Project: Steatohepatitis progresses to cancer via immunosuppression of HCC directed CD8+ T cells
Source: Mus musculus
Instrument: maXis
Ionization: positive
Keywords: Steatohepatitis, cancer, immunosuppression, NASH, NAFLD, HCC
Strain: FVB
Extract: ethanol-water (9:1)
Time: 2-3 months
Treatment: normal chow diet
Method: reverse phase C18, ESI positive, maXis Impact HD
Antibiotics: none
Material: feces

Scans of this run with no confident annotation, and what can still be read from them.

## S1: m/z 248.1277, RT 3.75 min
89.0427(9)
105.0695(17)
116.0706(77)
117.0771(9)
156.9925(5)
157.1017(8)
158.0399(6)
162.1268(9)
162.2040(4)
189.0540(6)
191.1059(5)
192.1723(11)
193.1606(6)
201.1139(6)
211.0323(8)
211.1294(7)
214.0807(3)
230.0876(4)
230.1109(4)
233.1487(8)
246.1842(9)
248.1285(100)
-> Tentatively 1-(3-phenylpropanoyl)pyrrolidine-2-carboxylic acid, O=C(O)C1CCCN1C(=O)CCc1ccccc1 (C14H17NO3, [M+H]+). Class: Carboxylic acids and derivatives.
Candidates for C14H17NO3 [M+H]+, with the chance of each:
1-(3-phenylpropanoyl)pyrrolidine-2-carboxylic acid, O=C(O)C1CCCN1C(=O)CCc1ccccc1 51%
not listed 49%
Peaks:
105.0695 = C8H9+
116.0706 = C5H10NO2+
157.1017 = C12H13+ loss of C2H5NO3
162.1268 = C11H16N+ loss of C3H2O3
189.0540 = C11H9O3+ loss of C3H9N
191.1059 = C12H15O2+ loss of C2H3NO
248.1285 = C14H18NO3+ precursor

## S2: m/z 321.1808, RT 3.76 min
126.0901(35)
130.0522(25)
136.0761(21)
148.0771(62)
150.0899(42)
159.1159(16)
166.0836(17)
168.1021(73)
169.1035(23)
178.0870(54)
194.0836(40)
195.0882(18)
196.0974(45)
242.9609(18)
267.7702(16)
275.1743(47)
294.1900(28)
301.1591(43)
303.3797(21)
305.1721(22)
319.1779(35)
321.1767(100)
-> Precursor loses CH2O2 to 275.1743. Low-mass fragments fit 159.1159 C12H15+, 136.0761 C8H10NO+. Possible markers: 136.0761 (tyrosine immonium). Formula: undetermined. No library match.

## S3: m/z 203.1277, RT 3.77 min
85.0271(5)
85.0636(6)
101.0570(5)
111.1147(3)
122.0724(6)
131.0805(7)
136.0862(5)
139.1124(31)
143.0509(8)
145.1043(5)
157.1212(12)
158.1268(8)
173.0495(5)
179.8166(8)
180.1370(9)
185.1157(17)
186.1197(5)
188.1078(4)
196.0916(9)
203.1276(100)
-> Likely formula C10H18O4 ([M+H]+, ion C10H19O4+).

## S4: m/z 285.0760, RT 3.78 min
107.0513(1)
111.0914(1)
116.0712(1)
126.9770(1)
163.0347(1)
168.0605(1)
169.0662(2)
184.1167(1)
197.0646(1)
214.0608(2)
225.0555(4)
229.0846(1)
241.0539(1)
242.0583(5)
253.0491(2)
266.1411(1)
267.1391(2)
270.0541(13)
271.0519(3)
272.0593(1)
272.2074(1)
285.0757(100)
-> The ion is C16H13O5+.

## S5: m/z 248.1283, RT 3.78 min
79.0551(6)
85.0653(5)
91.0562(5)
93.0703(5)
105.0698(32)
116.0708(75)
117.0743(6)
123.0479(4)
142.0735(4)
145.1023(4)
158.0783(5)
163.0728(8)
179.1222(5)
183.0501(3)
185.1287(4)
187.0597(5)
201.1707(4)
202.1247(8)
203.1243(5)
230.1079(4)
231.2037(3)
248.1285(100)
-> Likely formula C14H17NO3 ([M+H]+, ion C14H18NO3+). A better scan would help confirm this.
Candidates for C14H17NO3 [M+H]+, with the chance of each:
1-(3-phenylpropanoyl)pyrrolidine-2-carboxylic acid, O=C(O)C1CCCN1C(=O)CCc1ccccc1 11%
not listed 89%
Peaks:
79.0551 = C6H7+
85.0653 = C5H9O+
93.0703 = C7H9+
105.0698 = C8H9+
116.0708 = C5H10NO2+
248.1285 = C14H18NO3+ precursor

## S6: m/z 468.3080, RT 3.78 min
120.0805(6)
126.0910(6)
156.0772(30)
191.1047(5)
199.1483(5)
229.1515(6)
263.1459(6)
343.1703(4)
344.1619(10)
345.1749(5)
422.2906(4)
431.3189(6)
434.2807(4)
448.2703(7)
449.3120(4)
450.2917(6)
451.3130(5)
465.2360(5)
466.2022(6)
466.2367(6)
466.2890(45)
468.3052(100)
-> Tentative composition C24H42N3O6+. A better scan would help confirm this.

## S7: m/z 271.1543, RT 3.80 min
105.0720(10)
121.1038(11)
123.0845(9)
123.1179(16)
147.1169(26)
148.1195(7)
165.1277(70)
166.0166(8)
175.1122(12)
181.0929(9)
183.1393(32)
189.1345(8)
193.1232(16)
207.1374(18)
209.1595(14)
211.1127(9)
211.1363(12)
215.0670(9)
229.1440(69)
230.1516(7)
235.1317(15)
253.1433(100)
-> Likely formula C14H22O5 ([M+H]+, ion C14H23O5+).
Peaks:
147.1169 = C11H15+
165.1277 = C11H17O+
175.1122 = C12H15O+ loss of C2H8O4
193.1232 = C12H17O2+ loss of C2H6O3
207.1374 = C13H19O2+ loss of CH2O2 + H2O
229.1440 = C12H21O4+ loss of C2H2O
235.1317 = C14H19O3+ loss of 2 H2O
253.1433 = C14H21O4+ loss of H2O

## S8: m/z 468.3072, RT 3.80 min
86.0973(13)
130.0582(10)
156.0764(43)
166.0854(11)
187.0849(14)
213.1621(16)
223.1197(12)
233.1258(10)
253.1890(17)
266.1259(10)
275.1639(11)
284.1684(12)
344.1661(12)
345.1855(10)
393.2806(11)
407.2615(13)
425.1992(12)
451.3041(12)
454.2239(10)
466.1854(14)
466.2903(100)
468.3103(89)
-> Low-mass fragments fit 156.0764 C6H10N3O2+, 86.0973 C5H12N+. Formula: undetermined. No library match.

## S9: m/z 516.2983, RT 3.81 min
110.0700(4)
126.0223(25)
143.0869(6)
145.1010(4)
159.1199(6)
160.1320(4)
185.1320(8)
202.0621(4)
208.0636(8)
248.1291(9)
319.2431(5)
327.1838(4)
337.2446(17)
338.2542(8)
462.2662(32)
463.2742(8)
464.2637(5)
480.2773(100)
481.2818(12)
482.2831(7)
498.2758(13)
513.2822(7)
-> Tentatively taurohyocholic acid, CC(CCC(=O)NCCS(=O)(=O)O)C1CCC2C3C(O)C(O)C4CC(O)CCC4(C)C3CCC12C (C26H45NO7S, [M+H]+).
Candidates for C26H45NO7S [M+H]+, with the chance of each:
taurohyocholic acid, CC(CCC(=O)NCCS(=O)(=O)O)C1CCC2C3C(O)C(O)C4CC(O)CCC4(C)C3CCC12C 52%
CC(CCC(=O)NCCS(=O)(=O)O)C1CCC2C3CC(O)C4CC(O)CCC4(C)C3CC(O)C12C 7%
CC(CCC(=O)NCCS(=O)(=O)O)C1CCC2C3(O)CCC4CC(O)CCC4(C)C3CC(O)C12C 5%
not listed 36%
Peaks:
126.0223 = C2H8NO3S+
145.1010 = C11H13+
159.1199 = C9H19S+
185.1320 = C14H17+
208.0636 = C7H14NO4S+
248.1291 = C14H18NO3+
319.2431 = C24H31+
327.1838 = C14H31O6S+
338.2542 = C16H36NO6+
462.2662 = C26H40NO4S+ loss of 3 H2O
463.2742 = C23H43O7S+ loss of C3H3N
480.2773 = C26H42NO5S+ loss of 2 H2O

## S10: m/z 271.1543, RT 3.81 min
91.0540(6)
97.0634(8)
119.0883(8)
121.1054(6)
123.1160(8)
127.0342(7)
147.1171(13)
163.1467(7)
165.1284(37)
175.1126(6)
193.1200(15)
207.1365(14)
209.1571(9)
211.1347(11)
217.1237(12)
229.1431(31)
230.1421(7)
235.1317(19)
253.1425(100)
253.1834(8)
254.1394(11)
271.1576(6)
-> Tentative composition C14H23O5+. A better scan would help confirm this.
Peaks:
91.0540 = C7H7+
123.1160 = C9H15+
147.1171 = C11H15+
175.1126 = C12H15O+ loss of C2H8O4
229.1431 = C12H21O4+ loss of C2H2O
235.1317 = C14H19O3+ loss of 2 H2O
253.1425 = C14H21O4+ loss of H2O

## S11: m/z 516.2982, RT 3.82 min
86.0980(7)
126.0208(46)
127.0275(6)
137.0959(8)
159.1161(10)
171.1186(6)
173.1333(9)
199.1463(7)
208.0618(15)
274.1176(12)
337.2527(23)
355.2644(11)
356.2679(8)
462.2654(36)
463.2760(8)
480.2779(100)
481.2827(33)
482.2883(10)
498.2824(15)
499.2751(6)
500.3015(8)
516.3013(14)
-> Tentatively taurohyocholic acid, CC(CCC(=O)NCCS(=O)(=O)O)C1CCC2C3C(O)C(O)C4CC(O)CCC4(C)C3CCC12C (C26H45NO7S, [M+H]+).
Candidates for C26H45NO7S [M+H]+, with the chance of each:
taurohyocholic acid, CC(CCC(=O)NCCS(=O)(=O)O)C1CCC2C3C(O)C(O)C4CC(O)CCC4(C)C3CCC12C 54%
CC(CCC(=O)NCCS(=O)(=O)O)C1CCC2C3CC(O)C4CC(O)CCC4(C)C3CC(O)C12C 7%
CC(CCC(=O)NCCS(=O)(=O)O)C1CCC2C3(O)CCC4CC(O)CCC4(C)C3CC(O)C12C 5%
not listed 34%
Peaks:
137.0959 = C9H13O+
159.1161 = C12H15+
173.1333 = C13H17+
337.2527 = C24H33O+
462.2654 = C26H40NO4S+ loss of 3 H2O
480.2779 = C26H42NO5S+ loss of 2 H2O
499.2751 = C26H43O7S+ loss of NH3
516.3013 = C26H46NO7S+ precursor

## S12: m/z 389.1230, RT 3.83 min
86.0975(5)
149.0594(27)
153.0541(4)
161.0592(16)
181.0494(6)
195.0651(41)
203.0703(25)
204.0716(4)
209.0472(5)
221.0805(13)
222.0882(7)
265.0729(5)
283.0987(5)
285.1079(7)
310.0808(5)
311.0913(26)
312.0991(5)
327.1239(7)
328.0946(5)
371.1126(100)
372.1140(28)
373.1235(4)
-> Likely formula C20H20O8 ([M+H]+, ion C20H21O8+).
Peaks:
149.0594 = C9H9O2+
153.0541 = C8H9O3+
161.0592 = C10H9O2+
181.0494 = C9H9O4+
195.0651 = C10H11O4+
203.0703 = C12H11O3+
221.0805 = C12H13O4+
311.0913 = C18H15O5+ loss of C2H6O3
327.1239 = C19H19O5+ loss of CH2O3
371.1126 = C20H19O7+ loss of H2O

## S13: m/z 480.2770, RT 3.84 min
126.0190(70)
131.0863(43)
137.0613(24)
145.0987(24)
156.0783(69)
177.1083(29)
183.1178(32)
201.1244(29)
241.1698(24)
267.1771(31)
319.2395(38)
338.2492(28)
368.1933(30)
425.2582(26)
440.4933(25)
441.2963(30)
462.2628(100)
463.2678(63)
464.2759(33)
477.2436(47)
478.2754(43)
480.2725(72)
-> Low-mass fragments fit 131.0863 C10H11+, 126.0190 C5H4NO3+. Formula: undetermined. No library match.

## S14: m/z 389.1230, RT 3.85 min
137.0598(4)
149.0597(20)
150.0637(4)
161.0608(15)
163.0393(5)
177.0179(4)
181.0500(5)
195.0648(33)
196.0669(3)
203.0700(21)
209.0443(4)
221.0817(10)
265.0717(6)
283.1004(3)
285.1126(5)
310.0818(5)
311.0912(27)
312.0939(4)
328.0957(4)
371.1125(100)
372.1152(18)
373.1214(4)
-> Likely formula C20H20O8 ([M+H]+, ion C20H21O8+).
Peaks:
137.0598 = C8H9O2+
149.0597 = C9H9O2+
163.0393 = C9H7O3+
177.0179 = C9H5O4+
181.0500 = C9H9O4+
195.0648 = C10H11O4+
203.0700 = C12H11O3+
221.0817 = C12H13O4+
265.0717 = C13H13O6+
285.1126 = C17H17O4+
311.0912 = C18H15O5+ loss of C2H6O3
371.1125 = C20H19O7+ loss of H2O

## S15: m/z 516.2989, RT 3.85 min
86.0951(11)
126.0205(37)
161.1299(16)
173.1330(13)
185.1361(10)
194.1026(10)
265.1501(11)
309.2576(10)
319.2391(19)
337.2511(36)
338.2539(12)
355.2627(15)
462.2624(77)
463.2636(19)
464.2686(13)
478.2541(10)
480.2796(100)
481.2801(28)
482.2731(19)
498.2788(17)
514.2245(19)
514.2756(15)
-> Likely formula C26H45NO7S ([M+H]+, ion C26H46NO7S+). Class: Steroids and steroid derivatives.
Candidates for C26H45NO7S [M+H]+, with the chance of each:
taurohyocholic acid, CC(CCC(=O)NCCS(=O)(=O)O)C1CCC2C3C(O)C(O)C4CC(O)CCC4(C)C3CCC12C 32%
CC(CCC(=O)NCCS(=O)(=O)O)C1CCC2C3(O)CCC4CC(O)CCC4(C)C3CC(O)C12C 6%
not listed 62%
Peaks:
173.1330 = C13H17+
185.1361 = C11H21S+
194.1026 = C7H16NO5+
265.1501 = C15H23NOS+•
309.2576 = C23H33+
337.2511 = C24H33O+
355.2627 = C24H35O2+
480.2796 = C26H42NO5S+ loss of 2 H2O

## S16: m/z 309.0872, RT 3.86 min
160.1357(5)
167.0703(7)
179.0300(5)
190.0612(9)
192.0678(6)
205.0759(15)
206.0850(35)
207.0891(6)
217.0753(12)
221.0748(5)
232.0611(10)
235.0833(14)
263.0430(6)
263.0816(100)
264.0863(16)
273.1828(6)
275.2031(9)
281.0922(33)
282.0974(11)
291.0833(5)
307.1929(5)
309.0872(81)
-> [M+H]+ of C17H12N2O4, probably Flazin, O=C(O)c1cc2c([nH]c3ccccc32)c(-c2ccc(CO)o2)n1. Class: Harmala alkaloids.
Candidates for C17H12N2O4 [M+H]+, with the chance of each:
Flazin, O=C(O)c1cc2c([nH]c3ccccc32)c(-c2ccc(CO)o2)n1 78%
not listed 22%
Peaks:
205.0759 = C14H9N2+
206.0850 = C14H10N2+•
217.0753 = C15H9N2+ loss of C2H4O4
232.0611 = C12H10NO4+ loss of C5H3N
263.0816 = C16H11N2O2+ loss of CH2O2
281.0922 = C16H13N2O3+ loss of CO
309.0872 = C17H13N2O4+ precursor

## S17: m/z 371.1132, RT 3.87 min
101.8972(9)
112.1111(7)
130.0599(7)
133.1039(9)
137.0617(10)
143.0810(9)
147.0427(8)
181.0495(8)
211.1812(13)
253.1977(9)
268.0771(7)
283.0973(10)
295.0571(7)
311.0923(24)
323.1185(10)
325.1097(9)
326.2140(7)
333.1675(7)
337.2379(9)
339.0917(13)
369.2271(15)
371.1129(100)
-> Tentative composition C20H19O7+.

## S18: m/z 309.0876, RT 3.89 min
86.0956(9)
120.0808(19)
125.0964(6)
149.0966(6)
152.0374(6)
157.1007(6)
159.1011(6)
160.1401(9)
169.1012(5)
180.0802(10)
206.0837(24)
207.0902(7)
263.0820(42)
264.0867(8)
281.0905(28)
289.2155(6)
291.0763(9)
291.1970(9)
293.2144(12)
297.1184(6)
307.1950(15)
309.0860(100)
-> Likely formula C17H12N2O4 ([M+H]+, ion C17H13N2O4+).

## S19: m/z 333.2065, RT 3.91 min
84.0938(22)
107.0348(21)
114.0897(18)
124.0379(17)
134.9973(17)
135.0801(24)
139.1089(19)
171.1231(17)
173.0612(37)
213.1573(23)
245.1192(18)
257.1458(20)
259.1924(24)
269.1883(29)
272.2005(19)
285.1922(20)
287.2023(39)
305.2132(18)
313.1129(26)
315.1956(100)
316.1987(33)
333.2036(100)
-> Precursor loses H2O to 315.1956, CH2O2 to 287.2023. Formula: undetermined. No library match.

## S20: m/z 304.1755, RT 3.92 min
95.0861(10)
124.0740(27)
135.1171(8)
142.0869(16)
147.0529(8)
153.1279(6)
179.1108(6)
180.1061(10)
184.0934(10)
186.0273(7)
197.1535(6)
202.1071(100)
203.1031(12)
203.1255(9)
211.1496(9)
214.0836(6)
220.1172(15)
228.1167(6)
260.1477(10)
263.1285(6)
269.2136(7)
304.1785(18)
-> Low-mass fragments fit 153.1279 C10H17O+, 142.0869 C7H12NO2+, 135.1171 C10H15+, 95.0861 C7H11+. Tentative formulas, best first: C14H26NO6+, score 0.40. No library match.

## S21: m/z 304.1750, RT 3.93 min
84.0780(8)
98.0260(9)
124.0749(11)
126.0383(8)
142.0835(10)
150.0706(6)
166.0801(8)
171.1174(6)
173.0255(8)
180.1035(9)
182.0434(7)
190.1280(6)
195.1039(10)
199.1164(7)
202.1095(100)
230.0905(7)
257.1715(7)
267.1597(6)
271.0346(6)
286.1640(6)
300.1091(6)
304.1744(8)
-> Tentative composition C15H22N5O2+. This spectrum alone may not be enough to confirm it.
Candidates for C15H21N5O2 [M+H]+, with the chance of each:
N=C(N)NCCCC1NC(=O)C(Cc2ccccc2)NC1=O 24%
not listed 76%
Peaks:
124.0749 = C7H10NO+
202.1095 = C10H12N5+
304.1744 = C15H22N5O2+ precursor

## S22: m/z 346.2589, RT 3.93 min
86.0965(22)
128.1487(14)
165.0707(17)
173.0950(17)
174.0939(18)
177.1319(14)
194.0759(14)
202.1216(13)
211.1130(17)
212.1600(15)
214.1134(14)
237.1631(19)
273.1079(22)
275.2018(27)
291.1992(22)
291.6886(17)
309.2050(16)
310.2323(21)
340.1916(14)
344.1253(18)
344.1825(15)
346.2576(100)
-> Tentative composition C18H36NO5+. A better scan would help confirm this. Some main peaks are unassigned, so the spectrum may be mixed.
